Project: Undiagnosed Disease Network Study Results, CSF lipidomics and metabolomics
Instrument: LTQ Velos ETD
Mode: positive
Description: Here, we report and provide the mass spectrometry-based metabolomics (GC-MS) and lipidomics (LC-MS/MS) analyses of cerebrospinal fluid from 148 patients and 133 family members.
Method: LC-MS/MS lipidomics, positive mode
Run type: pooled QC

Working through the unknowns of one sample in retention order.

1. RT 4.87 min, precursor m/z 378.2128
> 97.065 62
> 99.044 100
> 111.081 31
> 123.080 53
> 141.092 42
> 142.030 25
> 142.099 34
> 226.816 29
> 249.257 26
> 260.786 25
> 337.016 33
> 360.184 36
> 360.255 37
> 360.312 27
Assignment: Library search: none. Formula candidates: C17H32NO8+ (score 0.23, explains 40%). By mass alone: 123.080 C8H11O+, 111.081 C7H11O+, 99.044 C5H7O2+, 97.065 C6H9O+.

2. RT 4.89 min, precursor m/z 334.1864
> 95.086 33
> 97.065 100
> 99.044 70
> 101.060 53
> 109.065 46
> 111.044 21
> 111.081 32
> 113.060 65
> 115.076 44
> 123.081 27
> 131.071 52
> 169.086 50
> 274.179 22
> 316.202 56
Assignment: Best ion formula, uncertain: C15H28NO7+. The call may need more than this one scan. Estimated probability 0.82.
Annotated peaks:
- 169.086 C9H13O3+
- 131.071 C6H11O3+
- 123.081 C8H11O+
- 115.076 C6H11O2+
- 113.060 C6H9O2+
- 111.081 C7H11O+
- 111.044 C6H7O2+
- 109.065 C7H9O+
- 101.060 C5H9O2+
- 99.044 C5H7O2+
- 97.065 C6H9O+
- 95.086 C7H11+

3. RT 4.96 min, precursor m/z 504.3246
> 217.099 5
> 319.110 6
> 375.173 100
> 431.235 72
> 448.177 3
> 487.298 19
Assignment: Best ion formula, uncertain: C29H47NO4P+. Estimated probability 0.59.
Ranked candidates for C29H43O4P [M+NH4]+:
- CC(C)(C)c1cc2c(c(C(C)(C)C)c1)OP(=O)(O)Oc1c(cc(C(C)(C)C)cc1C(C)(C)C)C2 47%
- not listed 53%
Annotated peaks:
- 487.298 C29H44O4P+ (loss of NH3)
- 431.235 C25H36O4P+ (loss of C4H11N)
- 375.173 C21H28O4P+
- 319.110 C17H20O4P+
- 217.099 C10H18O3P+

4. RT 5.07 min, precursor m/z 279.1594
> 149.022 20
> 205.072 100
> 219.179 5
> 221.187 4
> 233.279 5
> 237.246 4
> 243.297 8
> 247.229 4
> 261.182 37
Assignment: Composition C16H23O4+; not identified further. A better scan would help confirm this. Much of the strong signal is not assigned to this ion.

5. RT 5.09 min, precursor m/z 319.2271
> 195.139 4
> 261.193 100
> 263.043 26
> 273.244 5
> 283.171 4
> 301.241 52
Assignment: Best ion formula, uncertain: C20H31O3+. A better scan would help confirm this. Much of the strong signal is not assigned to this ion.

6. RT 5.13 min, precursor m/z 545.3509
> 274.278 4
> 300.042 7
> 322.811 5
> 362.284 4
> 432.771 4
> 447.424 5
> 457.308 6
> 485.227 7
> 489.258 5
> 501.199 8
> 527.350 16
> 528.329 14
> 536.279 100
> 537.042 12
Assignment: Best ion formula, uncertain: C31H50N2O4P+. This ion alone may not settle the call. Much of the strong signal is not assigned to this ion.

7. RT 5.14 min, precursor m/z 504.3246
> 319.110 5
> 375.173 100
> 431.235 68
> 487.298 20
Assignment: Best ion formula, uncertain: C29H47NO4P+. Estimated probability 0.59.
Ranked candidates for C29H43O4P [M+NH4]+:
- CC(C)(C)c1cc2c(c(C(C)(C)C)c1)OP(=O)(O)Oc1c(cc(C(C)(C)C)cc1C(C)(C)C)C2 47%
- not listed 53%
Annotated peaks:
- 487.298 C29H44O4P+ (loss of NH3)
- 431.235 C25H36O4P+ (loss of C4H11N)
- 375.173 C21H28O4P+
- 319.110 C17H20O4P+

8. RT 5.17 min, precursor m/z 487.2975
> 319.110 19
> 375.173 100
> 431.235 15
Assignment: Tentatively CC(C)(C)c1cc2c(c(C(C)(C)C)c1)OP(=O)(O)Oc1c(cc(C(C)(C)C)cc1C(C)(C)C)C2 (C29H43O4P, [M+H]+). Estimated probability 0.54.
Ranked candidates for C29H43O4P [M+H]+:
- CC(C)(C)c1cc2c(c(C(C)(C)C)c1)OP(=O)(O)Oc1c(cc(C(C)(C)C)cc1C(C)(C)C)C2 54%
- CC(C)(C)c1ccc2c(C(C)(C)C)c1Cc1c(C(C)(C)C)ccc(c1C(C)(C)C)OP(=O)(O)O2 4%
- COP1(=O)Oc2c(cc(C(C)(C)C)cc2C(C)(C)C)-c2cc(C(C)(C)C)cc(C(C)(C)C)c2O1 4%
- CC(C)(C)c1cc2c(c(C(C)(C)C)c1)Cc1c(cc(C(C)(C)C)cc1C(C)(C)C)OP(=O)(O)O2 4%
- not listed 34%
Annotated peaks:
- 431.235 C25H36O4P+ (loss of C4H8)
- 375.173 C21H28O4P+
- 319.110 C17H20O4P+
